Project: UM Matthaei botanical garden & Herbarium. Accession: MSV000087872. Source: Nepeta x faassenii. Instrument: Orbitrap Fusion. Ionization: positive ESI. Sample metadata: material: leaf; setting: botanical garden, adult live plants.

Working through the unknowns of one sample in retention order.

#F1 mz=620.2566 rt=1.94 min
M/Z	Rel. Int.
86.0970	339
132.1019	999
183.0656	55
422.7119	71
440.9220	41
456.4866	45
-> Ion formula probably C27H42NO15+. A better scan would help confirm this. (p = 0.85).
Peak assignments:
183.0656 C9H11O4+

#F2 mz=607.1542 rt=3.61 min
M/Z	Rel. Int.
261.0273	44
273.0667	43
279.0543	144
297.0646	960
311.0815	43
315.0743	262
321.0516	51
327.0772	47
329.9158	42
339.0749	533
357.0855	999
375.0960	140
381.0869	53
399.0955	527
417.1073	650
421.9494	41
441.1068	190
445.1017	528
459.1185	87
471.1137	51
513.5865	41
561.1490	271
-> Ion formula probably C26H30NaO15+. The selected precursor is its M+2 isotope peak.

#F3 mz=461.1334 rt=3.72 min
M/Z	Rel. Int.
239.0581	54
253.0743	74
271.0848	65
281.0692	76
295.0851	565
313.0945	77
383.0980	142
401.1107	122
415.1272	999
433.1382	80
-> Tentative formulas, best first: C18H26N2O10P+ (87% of fragment height). Losses from the precursor: CH2O2 to 415.1272.

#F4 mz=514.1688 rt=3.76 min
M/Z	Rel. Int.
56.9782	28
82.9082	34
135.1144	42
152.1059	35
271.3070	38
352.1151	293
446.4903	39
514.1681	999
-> Ion formula probably C21H33KNO11+. This ion alone may not settle the call. (p = 0.52).
Peak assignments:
352.1151 C15H23KNO6+
514.1681 C21H33KNO11+ precursor

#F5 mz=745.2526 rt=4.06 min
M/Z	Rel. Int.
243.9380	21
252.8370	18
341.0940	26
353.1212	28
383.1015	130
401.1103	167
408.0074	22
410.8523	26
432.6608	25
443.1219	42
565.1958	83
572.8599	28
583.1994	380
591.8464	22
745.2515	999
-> Likely formula C31H46O19 ([M+Na]+, ion C31H46NaO19+). This ion alone may not settle the call. (p = 0.89).
Peak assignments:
353.1212 C15H22NaO8+
401.1103 C17H21O11+
583.1994 C25H36NaO14+
745.2515 C31H46NaO19+ precursor

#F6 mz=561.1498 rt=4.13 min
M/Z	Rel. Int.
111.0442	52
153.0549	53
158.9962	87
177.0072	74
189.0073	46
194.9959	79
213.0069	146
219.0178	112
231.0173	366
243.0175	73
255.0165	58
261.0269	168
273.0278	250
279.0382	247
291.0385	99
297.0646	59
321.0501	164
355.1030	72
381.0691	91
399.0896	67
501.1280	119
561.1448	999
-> Tentative formulas, best first: C21H29N4O12S+ (100% of fragment height). Losses from the precursor: C2H4O2 to 501.1280. Small ions: 153.0549 C8H9O3+, 111.0442 C6H7O2+.

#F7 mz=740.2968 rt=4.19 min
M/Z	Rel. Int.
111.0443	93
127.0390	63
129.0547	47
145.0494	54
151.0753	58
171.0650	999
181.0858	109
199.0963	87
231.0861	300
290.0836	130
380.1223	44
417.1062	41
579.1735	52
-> Likely formula C31H46O19 ([M+NH4]+, ion C31H50NO19+). (p = 0.89).
Peak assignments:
111.0443 C6H7O2+
127.0390 C6H7O3+
129.0547 C6H9O3+
145.0494 C6H9O4+
151.0753 C9H11O2+
171.0650 C8H11O4+
181.0858 C10H13O3+
199.0963 C10H15O4+
231.0861 C10H15O6+

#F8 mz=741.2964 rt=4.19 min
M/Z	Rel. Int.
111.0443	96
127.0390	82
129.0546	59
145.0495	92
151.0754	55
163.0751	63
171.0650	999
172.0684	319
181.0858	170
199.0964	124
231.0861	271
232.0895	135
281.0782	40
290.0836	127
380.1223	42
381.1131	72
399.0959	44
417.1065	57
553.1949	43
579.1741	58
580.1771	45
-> Ion formula probably C31H50NO19+. The selected precursor is its M+1 isotope peak. (p = 0.69)
